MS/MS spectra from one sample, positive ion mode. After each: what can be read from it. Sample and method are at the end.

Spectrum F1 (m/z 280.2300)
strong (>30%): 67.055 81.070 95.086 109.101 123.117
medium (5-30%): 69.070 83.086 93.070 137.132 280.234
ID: Small ions: 69.070 C5H9+, 67.055 C5H7+. RT 7.5 min.

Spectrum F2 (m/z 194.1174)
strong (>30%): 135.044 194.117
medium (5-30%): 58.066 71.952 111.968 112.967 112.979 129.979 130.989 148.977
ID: [M]+ of C11H16NO2; best candidate, uncertain: (4-carboxyphenyl)methyl-trimethylazanium, C[N+](C)(C)Cc1ccc(C(=O)O)cc1. RT 7.2 min.
Chance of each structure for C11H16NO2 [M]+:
- 0.52 (4-carboxyphenyl)methyl-trimethylazanium, C[N+](C)(C)Cc1ccc(C(=O)O)cc1
- 0.48 other
Annotated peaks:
- 194.117 C11H16NO2+ (precursor)
- 135.044 C8H7O2+ loss of C3H9N
- 58.066 C3H8N+

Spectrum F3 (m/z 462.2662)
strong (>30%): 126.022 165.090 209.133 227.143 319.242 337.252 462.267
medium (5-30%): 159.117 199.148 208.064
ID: Best ion formula, uncertain: C26H40NO4S+. RT 7.1 min.
Annotated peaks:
- 462.267 C26H40NO4S+ (precursor)
- 337.252 C24H33O+
- 319.242 C24H31+
- 227.143 C16H19O+
- 209.133 C16H17+
- 208.064 C7H14NO4S+
- 199.148 C15H19+
- 165.090 C10H13O2+
- 159.117 C12H15+
- 126.022 C2H8NO3S+

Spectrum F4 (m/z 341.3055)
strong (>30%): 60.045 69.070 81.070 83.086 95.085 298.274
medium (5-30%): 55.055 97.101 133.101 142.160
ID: Best ion formula, uncertain: C21H41O3+. A better scan would help confirm this. RT 7.2 min.
Annotated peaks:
- 133.101 C10H13+
- 97.101 C7H13+
- 95.085 C7H11+
- 83.086 C6H11+
- 81.070 C6H9+
- 69.070 C5H9+
- 55.055 C4H7+

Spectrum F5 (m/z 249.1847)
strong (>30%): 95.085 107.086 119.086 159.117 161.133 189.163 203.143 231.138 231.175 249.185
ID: Ion formula C16H25O2+; adduct and structure open. RT 7.0 min.
Annotated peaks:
- 249.185 C16H25O2+ (precursor)
- 231.175 C16H23O+ loss of H2O
- 203.143 C14H19O+ loss of C2H6O
- 189.163 C14H21+ loss of C2H4O2
- 161.133 C12H17+ loss of C4H8O2
- 159.117 C12H15+ loss of C4H10O2
- 119.086 C9H11+
- 107.086 C8H11+
- 95.085 C7H11+

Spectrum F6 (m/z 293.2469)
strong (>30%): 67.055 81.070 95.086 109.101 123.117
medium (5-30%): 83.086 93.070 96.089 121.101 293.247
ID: Tentatively the lipid FA 18:3 methyl ester (C19H32O2, [M+H]+). RT 7.2 min.
Annotated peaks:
- 293.247 C19H33O2+ (precursor)
- 123.117 C9H15+
- 121.101 C9H13+
- 109.101 C8H13+
- 95.086 C7H11+
- 93.070 C7H9+
- 83.086 C6H11+
- 81.070 C6H9+
- 67.055 C5H7+

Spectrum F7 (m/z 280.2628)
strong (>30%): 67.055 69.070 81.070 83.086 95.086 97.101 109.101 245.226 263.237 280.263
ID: Tentatively the lipid FA 18:2 amide (C18H33NO, [M+H]+). RT 7.3 min.
Annotated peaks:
- 280.263 C18H34NO+ (precursor)
- 263.237 C18H31O+ loss of NH3
- 245.226 C18H29+ loss of H2O + NH3
- 109.101 C8H13+
- 97.101 C7H13+
- 95.086 C7H11+
- 83.086 C6H11+
- 81.070 C6H9+
- 69.070 C5H9+
- 67.055 C5H7+

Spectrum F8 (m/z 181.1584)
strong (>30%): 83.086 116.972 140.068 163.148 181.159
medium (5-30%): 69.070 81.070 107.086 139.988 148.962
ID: Ion formula C12H21O+; adduct and structure open. RT 7.0 min.
Annotated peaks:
- 181.159 C12H21O+ (precursor)
- 163.148 C12H19+ loss of H2O
- 107.086 C8H11+ loss of C4H10O
- 83.086 C6H11+ loss of C6H10O
- 81.070 C6H9+
- 69.070 C5H9+

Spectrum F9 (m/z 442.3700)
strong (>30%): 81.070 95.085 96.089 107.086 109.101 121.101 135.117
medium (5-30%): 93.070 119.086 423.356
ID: Small ions: 135.117 C10H15+, 121.101 C9H13+, 119.086 C9H11+, 109.101 C8H13+, 107.086 C8H11+, 95.085 C7H11+, 93.070 C7H9+, 81.070 C6H9+. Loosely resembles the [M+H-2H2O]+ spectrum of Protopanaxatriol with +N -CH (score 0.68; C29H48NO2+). RT 7.3 min.

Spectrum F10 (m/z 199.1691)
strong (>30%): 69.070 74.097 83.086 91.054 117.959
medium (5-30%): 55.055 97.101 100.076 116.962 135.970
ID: C12H23O2+; most likely C12H22O2 as [M+H]+. No structure assigned. RT 7.0 min.

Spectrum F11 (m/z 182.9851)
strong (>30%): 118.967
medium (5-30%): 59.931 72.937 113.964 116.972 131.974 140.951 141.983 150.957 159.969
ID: Likely inorganic or metal-containing ion. RT 7.4 min.

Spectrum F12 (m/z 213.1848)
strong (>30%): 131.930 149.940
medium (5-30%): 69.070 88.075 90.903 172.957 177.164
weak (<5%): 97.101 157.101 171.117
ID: Likely inorganic or metal-containing ion. RT 7.0 min.

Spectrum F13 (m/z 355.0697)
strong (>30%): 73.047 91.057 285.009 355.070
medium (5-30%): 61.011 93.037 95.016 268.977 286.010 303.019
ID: Likely siloxane background ion. RT 7.6 min.

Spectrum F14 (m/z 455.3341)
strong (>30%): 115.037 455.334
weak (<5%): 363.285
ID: C24H48NaO6+; most likely C24H48O6 as [M+Na]+. No structure assigned. RT 7.0 min.
Annotated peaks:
- 455.334 C24H48NaO6+ (precursor)
- 363.285 C21H40NaO3+ loss of C3H8O3
- 115.037 C3H8NaO3+

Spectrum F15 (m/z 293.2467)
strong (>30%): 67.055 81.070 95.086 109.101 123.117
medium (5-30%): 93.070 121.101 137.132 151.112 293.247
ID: Tentatively the lipid FA 18:3 methyl ester (C19H32O2, [M+H]+). RT 7.1 min.
Annotated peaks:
- 293.247 C19H33O2+ (precursor)
- 151.112 C10H15O+
- 137.132 C10H17+
- 123.117 C9H15+
- 121.101 C9H13+
- 109.101 C8H13+
- 95.086 C7H11+
- 93.070 C7H9+
- 81.070 C6H9+
- 67.055 C5H7+

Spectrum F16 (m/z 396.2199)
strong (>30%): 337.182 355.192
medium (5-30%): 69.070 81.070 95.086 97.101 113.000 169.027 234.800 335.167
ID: Small ions: 97.101 C7H13+, 95.086 C7H11+, 81.070 C6H9+, 69.070 C5H9+. RT 7.0 min.

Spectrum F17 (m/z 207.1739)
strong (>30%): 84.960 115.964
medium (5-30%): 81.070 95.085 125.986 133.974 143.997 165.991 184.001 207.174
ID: Ion formula C14H23O+; adduct and structure open. A better scan would help confirm this. Some main peaks are unassigned, so the spectrum may be mixed. RT 7.6 min.

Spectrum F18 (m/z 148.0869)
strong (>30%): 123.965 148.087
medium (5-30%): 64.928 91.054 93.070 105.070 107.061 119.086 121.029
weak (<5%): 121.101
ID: Best ion formula, uncertain: C8H10N3+. RT 7.4 min.

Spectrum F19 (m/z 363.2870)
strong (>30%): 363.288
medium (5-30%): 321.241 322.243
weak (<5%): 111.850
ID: Best ion formula, uncertain: C21H40NaO3+. RT 7.2 min.
Annotated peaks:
- 363.288 C21H40NaO3+ (precursor)
- 321.241 C18H34NaO3+ loss of C3H6

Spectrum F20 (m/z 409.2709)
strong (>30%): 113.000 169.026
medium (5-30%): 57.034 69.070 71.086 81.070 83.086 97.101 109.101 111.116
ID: C20H42O6P+; most likely C20H41O6P as [M+H]+. No structure assigned. RT 7.5 min.
Chance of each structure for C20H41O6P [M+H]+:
- 0.19 CCCCCCCCCCCCCCCC1OCC(COP(=O)(O)OC)O1 (in silico)
- 0.81 other
Annotated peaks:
- 169.026 C4H10O5P+
- 113.000 CH6O4P+
- 111.116 C8H15+
- 109.101 C8H13+
- 97.101 C7H13+
- 83.086 C6H11+
- 81.070 C6H9+
- 71.086 C5H11+
- 69.070 C5H9+
- 57.034 C3H5O+

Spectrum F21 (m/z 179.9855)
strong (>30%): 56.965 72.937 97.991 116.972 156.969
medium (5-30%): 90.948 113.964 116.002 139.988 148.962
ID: Likely inorganic or metal-containing ion. RT 7.4 min.

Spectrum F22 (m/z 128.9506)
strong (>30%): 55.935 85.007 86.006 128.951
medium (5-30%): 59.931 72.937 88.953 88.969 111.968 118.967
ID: Likely inorganic or metal-containing ion. A better scan would help confirm this. RT 7.4 min.

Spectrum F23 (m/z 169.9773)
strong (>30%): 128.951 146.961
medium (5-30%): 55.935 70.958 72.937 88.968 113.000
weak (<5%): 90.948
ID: Likely inorganic or metal-containing ion. RT 7.4 min.

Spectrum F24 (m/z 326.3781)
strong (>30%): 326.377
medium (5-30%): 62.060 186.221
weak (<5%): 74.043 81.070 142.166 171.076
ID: Ion formula C22H48N+; adduct and structure open. RT 7.4 min.

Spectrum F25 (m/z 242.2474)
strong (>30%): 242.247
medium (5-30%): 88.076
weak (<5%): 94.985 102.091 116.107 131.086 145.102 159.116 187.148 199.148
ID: Best ion formula, uncertain: C15H32NO+. RT 7.1 min.

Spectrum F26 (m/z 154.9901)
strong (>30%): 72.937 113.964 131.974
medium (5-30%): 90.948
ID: Likely inorganic or metal-containing ion. RT 7.0 min.

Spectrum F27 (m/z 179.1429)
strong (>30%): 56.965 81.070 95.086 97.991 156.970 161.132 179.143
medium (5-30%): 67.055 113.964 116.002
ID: C12H19O+; most likely C12H18O as [M+H]+. No structure assigned. Some main peaks are unassigned, so the spectrum may be mixed. RT 7.2 min.

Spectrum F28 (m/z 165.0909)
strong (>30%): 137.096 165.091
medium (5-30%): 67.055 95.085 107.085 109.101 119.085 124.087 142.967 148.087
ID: [M+H]+ of C10H12O2; best candidate, uncertain: Duroquinone, CC1=C(C)C(=O)C(C)=C(C)C1=O. RT 7.1 min.
Chance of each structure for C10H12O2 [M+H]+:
- 0.60 Duroquinone, CC1=C(C)C(=O)C(C)=C(C)C1=O
- 0.04 CC1=C2CCC(C)C=C2OC1=O
- 0.36 other
Annotated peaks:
- 165.091 C10H13O2+ (precursor)
- 137.096 C9H13O+ loss of CO
- 119.085 C9H11+ loss of CH2O2
- 109.101 C8H13+ loss of C2O2
- 107.085 C8H11+ loss of C2H2O2
- 95.085 C7H11+ loss of C3H2O2
- 67.055 C5H7+ loss of C5H6O2

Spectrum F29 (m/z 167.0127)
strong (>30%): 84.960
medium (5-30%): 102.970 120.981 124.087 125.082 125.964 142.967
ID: Likely inorganic or metal-containing ion. RT 7.2 min.

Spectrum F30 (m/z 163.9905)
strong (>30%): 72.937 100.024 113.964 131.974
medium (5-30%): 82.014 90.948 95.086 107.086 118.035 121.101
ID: Likely inorganic or metal-containing ion. RT 7.3 min.

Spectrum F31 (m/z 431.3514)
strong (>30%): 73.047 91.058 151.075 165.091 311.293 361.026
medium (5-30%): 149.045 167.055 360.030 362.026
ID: Best ion formula, uncertain: C28H47O3+. A better scan would help confirm this. Some main peaks are unassigned, so the spectrum may be mixed. RT 7.6 min.

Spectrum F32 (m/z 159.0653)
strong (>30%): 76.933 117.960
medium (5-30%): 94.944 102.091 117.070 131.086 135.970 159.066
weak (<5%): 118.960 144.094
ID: Likely inorganic or metal-containing ion. A better scan would help confirm this. RT 7.2 min.

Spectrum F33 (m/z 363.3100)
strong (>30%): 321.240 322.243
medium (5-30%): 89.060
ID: Ion formula C20H43O5+; adduct and structure open. A better scan would help confirm this. Some main peaks are unassigned, so the spectrum may be mixed. RT 7.2 min.

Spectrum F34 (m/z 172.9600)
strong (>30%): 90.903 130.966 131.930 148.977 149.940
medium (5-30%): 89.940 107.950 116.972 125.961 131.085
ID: Likely inorganic or metal-containing ion. RT 7.5 min.

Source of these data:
Organism: Mus musculus
Acquired on: Q Exactive
Treatment: MV
Method: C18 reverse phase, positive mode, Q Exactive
Sleep: ad libitum
Time: post stress
Latitude and longitude as deposited: 42.06 N, 87.67 W
Extract: methanol-water (1:1)
Strain: C57BL/6N
Material: stool
Project: ONR Primary - Stool
